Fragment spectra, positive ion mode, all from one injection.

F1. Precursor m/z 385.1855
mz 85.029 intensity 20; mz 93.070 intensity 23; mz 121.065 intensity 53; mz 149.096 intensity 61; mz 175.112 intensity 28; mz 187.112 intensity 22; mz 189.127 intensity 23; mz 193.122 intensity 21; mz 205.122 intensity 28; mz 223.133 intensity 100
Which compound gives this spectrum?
Neutral losses: C6H10O5 to 223.133, C6H12O6 to 205.122. Tentative composition C19H29O8+. Confidence 0.77. RT 1.4 min.

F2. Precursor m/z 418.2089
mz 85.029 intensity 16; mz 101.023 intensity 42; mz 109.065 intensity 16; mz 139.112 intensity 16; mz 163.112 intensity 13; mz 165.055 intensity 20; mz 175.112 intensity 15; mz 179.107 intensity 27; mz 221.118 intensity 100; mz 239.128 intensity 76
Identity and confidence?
Tentative composition C19H32NO9+. Confidence 0.56. RT 1.5 min.

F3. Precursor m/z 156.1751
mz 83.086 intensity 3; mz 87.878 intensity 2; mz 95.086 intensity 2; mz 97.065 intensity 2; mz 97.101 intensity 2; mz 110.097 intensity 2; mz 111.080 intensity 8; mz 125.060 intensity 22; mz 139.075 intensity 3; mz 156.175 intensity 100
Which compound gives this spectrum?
Tentative composition C10H22N+. RT 1.6 min.

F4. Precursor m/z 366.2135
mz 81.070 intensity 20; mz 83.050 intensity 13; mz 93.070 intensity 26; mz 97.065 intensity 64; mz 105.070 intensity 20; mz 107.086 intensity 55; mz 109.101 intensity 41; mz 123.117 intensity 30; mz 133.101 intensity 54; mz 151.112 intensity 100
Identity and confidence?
Tentative composition C16H32NO8+. Confidence 0.66. RT 1.7 min.

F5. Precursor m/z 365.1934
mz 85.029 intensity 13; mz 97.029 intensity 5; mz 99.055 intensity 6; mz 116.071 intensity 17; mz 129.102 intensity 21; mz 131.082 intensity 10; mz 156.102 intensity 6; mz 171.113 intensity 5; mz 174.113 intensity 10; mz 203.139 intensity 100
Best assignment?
Neutral losses: C6H10O5 to 203.139. Fragments with one fitting formula: 129.102 C6H13N2O+, 116.071 C5H10NO2+, 85.029 C4H5O2+. Formula candidates: C15H29N2O8+ 0.19; C16H33N2O3S2+ 0.09. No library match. RT 1.8 min.

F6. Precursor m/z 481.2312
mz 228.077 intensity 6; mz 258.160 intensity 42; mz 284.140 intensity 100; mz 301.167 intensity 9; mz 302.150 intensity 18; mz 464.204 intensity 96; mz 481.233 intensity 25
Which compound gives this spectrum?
Neutral losses: NH3 to 464.204. Formula candidates: C23H37N4O3S2+ 0.44; C22H33N4O8+ 0.37; C25H34N2NaO6+ 0.13. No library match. RT 1.8 min.

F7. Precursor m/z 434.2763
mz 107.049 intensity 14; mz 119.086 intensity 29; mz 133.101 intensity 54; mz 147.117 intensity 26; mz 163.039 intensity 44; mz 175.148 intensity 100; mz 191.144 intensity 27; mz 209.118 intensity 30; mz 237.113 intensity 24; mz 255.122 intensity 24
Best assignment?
Fragments with one fitting formula: 147.117 C11H15+, 133.101 C10H13+, 119.086 C9H11+. Formula: undetermined. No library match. RT 1.9 min.

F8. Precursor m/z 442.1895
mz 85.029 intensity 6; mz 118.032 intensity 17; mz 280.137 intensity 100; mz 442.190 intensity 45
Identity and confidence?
Neutral losses: C6H10O5 to 280.137. Fragments with one fitting formula: 85.029 C4H5O2+. Formula candidates: C21H32NO7S+ 0.27. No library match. RT 2.0 min.

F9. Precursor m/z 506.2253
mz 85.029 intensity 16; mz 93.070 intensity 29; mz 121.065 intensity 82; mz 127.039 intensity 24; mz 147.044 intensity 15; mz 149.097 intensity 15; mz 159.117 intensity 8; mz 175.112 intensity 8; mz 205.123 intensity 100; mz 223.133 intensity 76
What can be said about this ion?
Fragments with one fitting formula: 127.039 C6H7O3+, 121.065 C8H9O+, 93.070 C7H9+. Formula candidates: C22H36NO12+ 0.46. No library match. RT 2.0 min.

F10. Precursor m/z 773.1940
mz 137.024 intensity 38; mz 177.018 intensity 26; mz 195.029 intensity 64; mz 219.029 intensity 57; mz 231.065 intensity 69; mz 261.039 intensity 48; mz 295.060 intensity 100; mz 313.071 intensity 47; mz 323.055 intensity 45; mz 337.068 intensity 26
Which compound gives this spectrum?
Likely formula C36H36O19 ([M+H]+, ion C36H37O19+). Confidence 0.80. RT 2.0 min.

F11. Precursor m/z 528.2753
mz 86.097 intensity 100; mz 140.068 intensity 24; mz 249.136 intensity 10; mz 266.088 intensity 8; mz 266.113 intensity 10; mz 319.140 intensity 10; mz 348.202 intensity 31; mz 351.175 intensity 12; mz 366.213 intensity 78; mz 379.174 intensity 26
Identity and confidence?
Fragments with one fitting formula: 86.097 C5H12N+. Commonly read as 86.097 (leucine or isoleucine immonium), though other structures fit. Formula: undetermined. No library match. RT 2.1 min.

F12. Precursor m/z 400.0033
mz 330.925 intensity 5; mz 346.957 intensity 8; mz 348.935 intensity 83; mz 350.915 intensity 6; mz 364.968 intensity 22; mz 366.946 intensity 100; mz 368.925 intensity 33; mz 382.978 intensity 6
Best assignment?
Likely inorganic or metal-containing ion. Confidence 0.80. RT 2.2 min.

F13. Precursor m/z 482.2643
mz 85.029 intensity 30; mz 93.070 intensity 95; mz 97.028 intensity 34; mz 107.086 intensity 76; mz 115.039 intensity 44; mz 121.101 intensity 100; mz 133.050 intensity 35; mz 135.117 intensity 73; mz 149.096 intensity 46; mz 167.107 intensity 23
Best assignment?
Fragments with one fitting formula: 121.101 C9H13+, 107.086 C8H11+, 93.070 C7H9+. Formula: undetermined. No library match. RT 2.2 min.

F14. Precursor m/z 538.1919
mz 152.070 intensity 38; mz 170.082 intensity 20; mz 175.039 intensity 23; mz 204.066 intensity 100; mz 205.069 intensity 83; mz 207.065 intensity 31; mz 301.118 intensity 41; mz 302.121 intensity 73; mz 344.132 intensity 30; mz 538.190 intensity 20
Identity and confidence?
Likely formula C25H31NO12 ([M+H]+, ion C25H32NO12+). A better scan would help confirm this. Confidence 0.90. RT 2.3 min.
Possible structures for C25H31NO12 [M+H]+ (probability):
- COc1cc(C=CC(=O)OCC2OC(OCc3cnc(C)c(O)c3CO)C(O)C(O)C2O)cc(OC)c1O (in silico) 17%
- something else 83%

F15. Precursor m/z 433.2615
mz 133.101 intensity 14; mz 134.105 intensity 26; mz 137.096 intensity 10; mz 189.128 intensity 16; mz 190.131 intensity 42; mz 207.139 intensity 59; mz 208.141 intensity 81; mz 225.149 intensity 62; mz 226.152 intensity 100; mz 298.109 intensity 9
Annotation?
Fragments with one fitting formula: 133.101 C10H13+. Formula: undetermined. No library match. RT 2.3 min.

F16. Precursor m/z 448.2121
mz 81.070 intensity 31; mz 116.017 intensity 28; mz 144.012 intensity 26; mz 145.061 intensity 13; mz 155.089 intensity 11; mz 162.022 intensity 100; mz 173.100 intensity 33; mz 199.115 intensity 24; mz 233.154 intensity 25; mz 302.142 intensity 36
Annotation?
Likely formula C19H33N3O7S ([M+H]+, ion C19H34N3O7S+). Likely class: Carboxylic acids and derivatives. Confidence 0.97. RT 2.7 min.
Possible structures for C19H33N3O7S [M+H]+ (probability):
- CCCCCCC(CC=O)SCC(NC(=O)CCC(N)C(=O)O)C(=O)NCC(=O)O 30%
- something else 70%

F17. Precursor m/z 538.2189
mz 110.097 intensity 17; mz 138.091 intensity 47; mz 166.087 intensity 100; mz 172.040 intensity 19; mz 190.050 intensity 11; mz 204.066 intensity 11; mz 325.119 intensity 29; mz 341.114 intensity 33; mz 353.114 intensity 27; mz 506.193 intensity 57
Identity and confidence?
Neutral losses: CH4O to 506.193. Likely formula C28H31N3O8 ([M+H]+, ion C28H32N3O8+). Confidence 0.82. RT 2.8 min.

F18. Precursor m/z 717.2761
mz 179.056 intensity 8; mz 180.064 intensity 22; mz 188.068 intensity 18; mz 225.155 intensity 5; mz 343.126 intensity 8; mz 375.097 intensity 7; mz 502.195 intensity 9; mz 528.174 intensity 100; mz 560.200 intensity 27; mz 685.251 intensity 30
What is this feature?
Neutral losses: CH4O to 685.251. Likely formula C35H42N4O11 ([M+Na]+, ion C35H42N4NaO11+). Another ion of the same compound would help confirm this. Confidence 0.87. RT 2.8 min.

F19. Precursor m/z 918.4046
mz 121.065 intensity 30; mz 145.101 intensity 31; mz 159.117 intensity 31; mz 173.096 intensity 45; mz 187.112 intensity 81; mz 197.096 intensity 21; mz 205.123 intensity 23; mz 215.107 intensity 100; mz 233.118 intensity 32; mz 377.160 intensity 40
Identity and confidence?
Fragments with one fitting formula: 159.117 C12H15+, 145.101 C11H13+, 121.065 C8H9O+. Formula: undetermined. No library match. RT 3.1 min.

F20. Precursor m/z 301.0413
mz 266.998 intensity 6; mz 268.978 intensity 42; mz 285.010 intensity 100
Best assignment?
Likely siloxane background ion. Confidence 0.95. RT 3.2 min.

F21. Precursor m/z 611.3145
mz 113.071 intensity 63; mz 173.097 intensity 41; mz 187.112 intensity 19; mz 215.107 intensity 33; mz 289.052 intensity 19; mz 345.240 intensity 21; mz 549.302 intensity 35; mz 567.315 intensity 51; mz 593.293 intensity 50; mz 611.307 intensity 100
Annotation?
Fragments with one fitting formula: 113.071 C5H9N2O+. Formula: undetermined. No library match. RT 3.3 min.

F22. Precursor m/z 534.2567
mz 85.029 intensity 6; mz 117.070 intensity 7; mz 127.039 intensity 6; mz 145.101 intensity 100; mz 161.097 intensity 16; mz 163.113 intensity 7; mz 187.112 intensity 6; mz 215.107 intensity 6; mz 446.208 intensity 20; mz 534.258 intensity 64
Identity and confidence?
Fragments with one fitting formula: 163.113 C11H15O+, 145.101 C11H13+, 117.070 C9H9+. Formula: undetermined. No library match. RT 3.4 min.

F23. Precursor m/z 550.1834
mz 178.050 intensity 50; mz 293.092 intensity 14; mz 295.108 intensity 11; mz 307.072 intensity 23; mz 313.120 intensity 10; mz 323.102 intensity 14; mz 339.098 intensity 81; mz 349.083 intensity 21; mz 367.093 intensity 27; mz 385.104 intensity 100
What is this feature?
Likely formula C28H27N3O9 ([M+H]+, ion C28H28N3O9+). Confidence 0.79. RT 3.7 min.

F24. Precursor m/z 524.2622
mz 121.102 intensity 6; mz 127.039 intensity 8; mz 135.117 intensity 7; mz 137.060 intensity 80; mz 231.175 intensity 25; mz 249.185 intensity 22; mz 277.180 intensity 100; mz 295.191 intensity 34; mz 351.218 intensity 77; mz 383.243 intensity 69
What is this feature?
Neutral losses: C2H8NO4P to 383.243. Fragments with one fitting formula: 135.117 C10H15+, 121.102 C9H13+. Formula: undetermined. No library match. RT 3.8 min.

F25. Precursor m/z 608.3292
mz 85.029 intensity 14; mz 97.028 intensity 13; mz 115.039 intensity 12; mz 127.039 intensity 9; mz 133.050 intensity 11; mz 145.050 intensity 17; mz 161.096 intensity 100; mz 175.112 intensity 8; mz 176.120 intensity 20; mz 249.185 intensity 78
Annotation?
Fragments with one fitting formula: 115.039 C5H7O3+, 97.028 C5H5O2+, 85.029 C4H5O2+. Formula candidates: C28H50NO13+ 0.82. If right, neutral C28H46O13, [M+NH4]+. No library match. RT 3.9 min.

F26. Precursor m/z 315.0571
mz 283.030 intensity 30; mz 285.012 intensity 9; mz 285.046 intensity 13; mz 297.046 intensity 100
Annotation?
Neutral losses: H2O to 297.046, CH2O to 285.046, CH4O to 283.030. Formula candidates: C9H15O12+ 0.68; C21H12ClO+ 0.11. If right, neutral C9H14O12, [M+H]+. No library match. RT 4.4 min.

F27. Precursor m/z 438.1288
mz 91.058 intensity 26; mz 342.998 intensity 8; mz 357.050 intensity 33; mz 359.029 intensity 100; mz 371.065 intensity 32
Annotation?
Likely siloxane background ion. Confidence 0.95. RT 4.5 min.

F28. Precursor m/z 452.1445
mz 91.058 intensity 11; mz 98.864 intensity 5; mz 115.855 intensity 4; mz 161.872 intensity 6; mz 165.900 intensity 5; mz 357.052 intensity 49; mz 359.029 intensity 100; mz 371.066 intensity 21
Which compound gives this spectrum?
Likely siloxane background ion. Confidence 0.95. RT 4.5 min.

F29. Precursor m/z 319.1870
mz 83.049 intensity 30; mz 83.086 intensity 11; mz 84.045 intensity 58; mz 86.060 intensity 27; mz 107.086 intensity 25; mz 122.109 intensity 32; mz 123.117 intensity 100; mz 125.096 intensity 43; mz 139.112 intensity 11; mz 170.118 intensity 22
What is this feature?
Fragments with one fitting formula: 125.096 C8H13O+, 123.117 C9H15+, 84.045 C4H6NO+. Commonly read as 84.045 (glutamate or glutamine fragment), though other structures fit. Formula candidates: C14H27N2O6+ 0.66. If right, neutral C14H26N2O6, [M+H]+. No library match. RT 4.9 min.

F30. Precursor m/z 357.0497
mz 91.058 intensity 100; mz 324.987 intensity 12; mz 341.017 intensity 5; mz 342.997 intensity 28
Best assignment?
Formula candidates: C15H18ClN2O2S2+ 0.18. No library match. RT 5.1 min.

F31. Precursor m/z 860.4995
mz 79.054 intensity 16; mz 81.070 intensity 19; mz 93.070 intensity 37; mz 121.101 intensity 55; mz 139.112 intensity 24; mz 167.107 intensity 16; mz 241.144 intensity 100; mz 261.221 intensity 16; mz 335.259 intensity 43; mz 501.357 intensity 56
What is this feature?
Fragments with one fitting formula: 139.112 C9H15O+, 121.101 C9H13+, 93.070 C7H9+. Formula: undetermined. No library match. RT 5.2 min.

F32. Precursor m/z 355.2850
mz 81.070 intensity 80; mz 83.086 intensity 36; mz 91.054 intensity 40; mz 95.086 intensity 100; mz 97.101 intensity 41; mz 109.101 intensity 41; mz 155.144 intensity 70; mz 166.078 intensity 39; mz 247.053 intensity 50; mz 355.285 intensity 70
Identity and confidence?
Tentative composition C21H39O4+. Another ion of the same compound would help confirm this. Confidence 0.51. RT 5.3 min.

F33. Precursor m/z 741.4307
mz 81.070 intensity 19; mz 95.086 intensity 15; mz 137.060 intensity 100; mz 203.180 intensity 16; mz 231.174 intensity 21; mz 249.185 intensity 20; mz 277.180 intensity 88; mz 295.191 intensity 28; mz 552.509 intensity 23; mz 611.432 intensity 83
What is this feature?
Fragments with one fitting formula: 95.086 C7H11+, 81.070 C6H9+. Formula: undetermined. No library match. RT 5.7 min.

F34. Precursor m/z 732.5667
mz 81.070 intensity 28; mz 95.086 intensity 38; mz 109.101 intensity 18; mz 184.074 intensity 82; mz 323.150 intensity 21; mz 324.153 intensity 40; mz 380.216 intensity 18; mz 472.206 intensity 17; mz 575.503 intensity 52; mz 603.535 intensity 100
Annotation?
Fragments with one fitting formula: 109.101 C8H13+, 95.086 C7H11+, 81.070 C6H9+. Formula: undetermined. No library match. RT 5.7 min.

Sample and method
Sample origin: Cucumis melo (melon)
MS platform: Q Exactive
Run details: time: 5 days; treatment: co-inoculation Pseudomonas chlororaphis 1606 + Bacillus subtilis triple mutant; material: leaves
Study: bacterized leaves
Keywords: Leaves changes after bacterization
